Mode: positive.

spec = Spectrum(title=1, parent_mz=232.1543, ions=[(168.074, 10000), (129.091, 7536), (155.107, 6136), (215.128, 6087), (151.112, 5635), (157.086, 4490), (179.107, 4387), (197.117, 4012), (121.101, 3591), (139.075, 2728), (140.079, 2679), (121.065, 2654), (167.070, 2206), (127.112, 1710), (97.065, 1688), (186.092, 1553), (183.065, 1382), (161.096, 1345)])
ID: Ion C11H22NO4+, likely [M+NH4]+ of C11H18O4; structure open. Eluted at 14.3 min.
Peaks: m/z 97.065 C6H9O+; m/z 121.065 C8H9O+; m/z 127.112 C8H15O+; m/z 129.091 C7H13O2+; m/z 139.075 C8H11O2+; m/z 151.112 C10H15O+; m/z 155.107 C9H15O2+; m/z 157.086 C8H13O3+; m/z 161.096 C11H13O+; m/z 179.107 C11H15O2+; m/z 197.117 C11H17O3+; m/z 215.128 C11H19O4+

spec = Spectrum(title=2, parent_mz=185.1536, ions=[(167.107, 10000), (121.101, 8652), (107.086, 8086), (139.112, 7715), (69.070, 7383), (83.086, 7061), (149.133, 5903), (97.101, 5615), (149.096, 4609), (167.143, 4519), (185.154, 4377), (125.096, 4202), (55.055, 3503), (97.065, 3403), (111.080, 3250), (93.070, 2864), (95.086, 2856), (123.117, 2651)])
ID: The ion is C11H21O2+. Eluted at 14.3 min.
Peaks: m/z 55.055 C4H7+; m/z 69.070 C5H9+; m/z 83.086 C6H11+; m/z 93.070 C7H9+; m/z 95.086 C7H11+; m/z 97.065 C6H9O+; m/z 97.101 C7H13+; m/z 107.086 C8H11+; m/z 111.080 C7H11O+; m/z 123.117 C9H15+; m/z 125.096 C8H13O+; m/z 139.112 C9H15O+; m/z 149.133 C11H17+; m/z 167.143 C11H19O+; m/z 185.154 C11H21O2+ (precursor)

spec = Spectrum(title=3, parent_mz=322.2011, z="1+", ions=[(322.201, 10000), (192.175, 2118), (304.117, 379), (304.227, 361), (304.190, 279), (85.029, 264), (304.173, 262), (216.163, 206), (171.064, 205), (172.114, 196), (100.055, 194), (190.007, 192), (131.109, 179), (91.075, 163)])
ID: Ion formula probably C18H28NO4+. Eluted at 14.0 min.
Peaks: m/z 85.029 C4H5O2+; m/z 91.075 C4H11O2+; m/z 171.064 C8H11O4+; m/z 192.175 C13H22N+; m/z 322.201 C18H28NO4+ (precursor)

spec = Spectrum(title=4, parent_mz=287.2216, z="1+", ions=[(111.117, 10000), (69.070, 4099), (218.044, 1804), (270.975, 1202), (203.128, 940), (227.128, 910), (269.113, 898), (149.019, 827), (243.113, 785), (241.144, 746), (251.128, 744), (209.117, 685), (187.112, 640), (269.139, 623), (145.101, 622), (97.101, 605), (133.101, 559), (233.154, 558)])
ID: [M+H]+ of C16H30O4; a weak lead is 2,2,4-Trimethyl-1,3-pentadienol diisobutyrate, CC(C)C(=O)OCC(C)(C)C(OC(=O)C(C)C)C(C)C or something close to it. Eluted at 14.2 min.
Peaks: m/z 69.070 C5H9+; m/z 97.101 C7H13+; m/z 111.117 C8H15+; m/z 133.101 C10H13+; m/z 145.101 C11H13+; m/z 203.128 C10H19O4+
Candidates for C16H30O4 [M+H]+, with the chance of each: 2,2,4-Trimethyl-1,3-pentadienol diisobutyrate, CC(C)C(=O)OCC(C)(C)C(OC(=O)C(C)C)C(C)C, p=0.25; other, p=0.75

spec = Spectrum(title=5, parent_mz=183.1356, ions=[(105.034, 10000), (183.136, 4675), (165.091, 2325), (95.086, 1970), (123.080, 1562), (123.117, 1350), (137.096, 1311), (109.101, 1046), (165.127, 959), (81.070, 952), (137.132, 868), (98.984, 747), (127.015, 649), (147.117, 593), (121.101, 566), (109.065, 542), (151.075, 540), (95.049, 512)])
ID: The ion is C9H20NaO2+. This ion alone may not settle the call. Eluted at 14.5 min.

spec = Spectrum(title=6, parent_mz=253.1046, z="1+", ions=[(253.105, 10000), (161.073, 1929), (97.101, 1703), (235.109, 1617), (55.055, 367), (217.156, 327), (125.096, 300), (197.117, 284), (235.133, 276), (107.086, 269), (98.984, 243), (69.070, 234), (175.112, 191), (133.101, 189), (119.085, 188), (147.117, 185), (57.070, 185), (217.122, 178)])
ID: Ion formula probably C11H18NaO5+. A better scan would help confirm this. Eluted at 14.4 min.

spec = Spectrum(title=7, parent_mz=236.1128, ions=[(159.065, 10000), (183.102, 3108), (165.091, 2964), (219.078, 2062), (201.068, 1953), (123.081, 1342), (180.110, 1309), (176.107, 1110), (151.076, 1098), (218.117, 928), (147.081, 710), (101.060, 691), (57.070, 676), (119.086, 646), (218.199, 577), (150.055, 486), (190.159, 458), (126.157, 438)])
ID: Ion formula probably C9H18NO6+. Eluted at 14.0 min.

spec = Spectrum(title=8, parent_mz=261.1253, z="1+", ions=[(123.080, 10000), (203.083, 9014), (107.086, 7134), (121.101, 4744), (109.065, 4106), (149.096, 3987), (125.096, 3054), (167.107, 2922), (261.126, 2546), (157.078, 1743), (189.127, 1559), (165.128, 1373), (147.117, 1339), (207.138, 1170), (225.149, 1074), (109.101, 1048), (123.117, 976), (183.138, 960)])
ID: Formula candidates: C12H22O4P+ (score 0.76, explains 89%); C13H22ClO3+ (score 0.12, explains 100%). If right, neutral C12H21O4P, [M+H]+. Under C12H22O4P+: fragment formulas: 203.083 C9H16O3P+, 165.128 C11H17O+, 149.096 C10H13O+, 147.117 C11H15+, 125.096 C8H13O+, 123.117 C9H15+, 123.080 C8H11O+, 109.101 C8H13+, 109.065 C7H9O+, 107.086 C8H11+. Eluted at 14.2 min.

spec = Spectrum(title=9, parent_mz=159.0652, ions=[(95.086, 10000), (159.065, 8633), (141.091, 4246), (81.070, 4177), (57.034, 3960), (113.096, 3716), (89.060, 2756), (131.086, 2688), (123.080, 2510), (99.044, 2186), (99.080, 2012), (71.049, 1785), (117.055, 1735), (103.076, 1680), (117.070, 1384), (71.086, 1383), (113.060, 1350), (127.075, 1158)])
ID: The ion is C7H11O4+. Eluted at 14.5 min.
Peaks: m/z 57.034 C3H5O+; m/z 71.049 C4H7O+; m/z 71.086 C5H11+; m/z 81.070 C6H9+; m/z 89.060 C4H9O2+; m/z 99.044 C5H7O2+; m/z 103.076 C5H11O2+; m/z 113.060 C6H9O2+; m/z 117.055 C5H9O3+; m/z 159.065 C7H11O4+ (precursor)

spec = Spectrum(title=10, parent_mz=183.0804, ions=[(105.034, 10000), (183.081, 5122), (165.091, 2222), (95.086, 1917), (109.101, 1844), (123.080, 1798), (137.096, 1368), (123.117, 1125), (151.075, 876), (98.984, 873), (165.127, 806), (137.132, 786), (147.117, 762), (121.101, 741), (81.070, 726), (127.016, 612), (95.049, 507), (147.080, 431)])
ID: [M+H]+ of C13H10O; a weak lead is Benzophenone, O=C(c1ccccc1)c1ccccc1 or something close to it. Eluted at 14.2 min.

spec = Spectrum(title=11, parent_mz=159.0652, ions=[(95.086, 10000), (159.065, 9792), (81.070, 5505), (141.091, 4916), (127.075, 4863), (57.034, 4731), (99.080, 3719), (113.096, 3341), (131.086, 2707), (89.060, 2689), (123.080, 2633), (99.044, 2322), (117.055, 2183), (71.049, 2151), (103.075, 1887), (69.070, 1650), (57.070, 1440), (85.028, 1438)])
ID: Ion C7H11O4+, likely [M+H]+ of C7H10O4; structure open. Eluted at 14.1 min.
Peaks: m/z 57.034 C3H5O+; m/z 57.070 C4H9+; m/z 69.070 C5H9+; m/z 71.049 C4H7O+; m/z 81.070 C6H9+; m/z 85.028 C4H5O2+; m/z 89.060 C4H9O2+; m/z 99.044 C5H7O2+; m/z 103.075 C5H11O2+; m/z 117.055 C5H9O3+; m/z 159.065 C7H11O4+ (precursor)

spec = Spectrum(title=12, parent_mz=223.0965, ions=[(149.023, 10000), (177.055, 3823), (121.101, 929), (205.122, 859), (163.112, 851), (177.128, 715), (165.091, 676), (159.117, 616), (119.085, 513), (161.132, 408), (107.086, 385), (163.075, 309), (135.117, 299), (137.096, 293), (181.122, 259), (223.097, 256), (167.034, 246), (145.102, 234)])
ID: [M+H]+ of C12H14O4; a weak lead is Diethyl phthalate, CCOC(=O)c1ccccc1C(=O)OCC or something close to it. Eluted at 14.2 min.
Peaks: m/z 119.085 C9H11+; m/z 149.023 C8H5O3+; m/z 165.091 C10H13O2+; m/z 177.055 C10H9O3+; m/z 223.097 C12H15O4+ (precursor)
Candidates for C12H14O4 [M+H]+, with the chance of each: Diethyl phthalate, CCOC(=O)c1ccccc1C(=O)OCC, p=0.23; other, p=0.77

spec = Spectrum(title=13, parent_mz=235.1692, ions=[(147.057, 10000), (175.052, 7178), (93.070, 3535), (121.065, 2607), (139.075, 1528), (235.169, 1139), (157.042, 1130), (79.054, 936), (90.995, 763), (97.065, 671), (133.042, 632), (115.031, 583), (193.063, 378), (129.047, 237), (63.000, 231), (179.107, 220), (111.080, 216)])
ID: Ion formula probably C15H23O2+. Much of the strong signal is not assigned to this ion. Eluted at 14.5 min.

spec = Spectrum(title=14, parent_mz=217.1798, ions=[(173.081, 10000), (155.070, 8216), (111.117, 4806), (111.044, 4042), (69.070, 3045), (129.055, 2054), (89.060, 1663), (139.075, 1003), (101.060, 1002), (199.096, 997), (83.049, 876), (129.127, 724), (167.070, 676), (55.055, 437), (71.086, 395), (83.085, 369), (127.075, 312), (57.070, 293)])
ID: Ion C12H25O3+, likely [M+H]+ of C12H24O3; structure open. Eluted at 14.4 min.

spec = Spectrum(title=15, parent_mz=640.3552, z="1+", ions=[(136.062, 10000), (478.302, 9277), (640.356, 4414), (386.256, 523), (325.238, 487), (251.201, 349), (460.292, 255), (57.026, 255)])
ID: Ion formula probably C30H50N5O10+. Eluted at 14.2 min.
Peaks: m/z 136.062 C5H6N5+; m/z 325.238 C19H33O4+; m/z 386.256 C21H32N5O2+; m/z 478.302 C24H40N5O5+; m/z 640.356 C30H50N5O10+ (precursor)

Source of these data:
Source given for the study: environmental samples
Study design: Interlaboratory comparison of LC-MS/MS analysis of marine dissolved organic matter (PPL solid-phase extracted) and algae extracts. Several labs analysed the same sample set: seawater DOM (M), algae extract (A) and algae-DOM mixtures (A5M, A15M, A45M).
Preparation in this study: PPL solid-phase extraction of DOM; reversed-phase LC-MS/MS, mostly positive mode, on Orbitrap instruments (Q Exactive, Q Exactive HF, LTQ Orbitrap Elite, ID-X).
Method: laboratory 24
Extract: PPL solid-phase extraction
Material: algae extract
Project: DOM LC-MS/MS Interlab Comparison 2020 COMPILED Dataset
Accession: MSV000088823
